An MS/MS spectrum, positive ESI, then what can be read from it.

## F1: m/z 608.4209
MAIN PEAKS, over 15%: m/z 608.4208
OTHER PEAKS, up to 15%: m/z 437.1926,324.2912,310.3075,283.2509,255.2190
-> Ion formula probably C31H64NO6P2+. A better scan would help confirm this. tR 7.9 min.

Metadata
Sample origin: Staphylococcus sp.
MS platform: impact HD
Preparation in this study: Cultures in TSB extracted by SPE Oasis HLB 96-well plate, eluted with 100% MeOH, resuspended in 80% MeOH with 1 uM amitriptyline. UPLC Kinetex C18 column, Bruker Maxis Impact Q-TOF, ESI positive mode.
Extract: SPE HLB, 100% MeOH elution
Setting: human skin isolate
Material: culture extract of skin isolate
Medium: TSB
Dataset: Human Skin Microbiome Isolates
Keywords: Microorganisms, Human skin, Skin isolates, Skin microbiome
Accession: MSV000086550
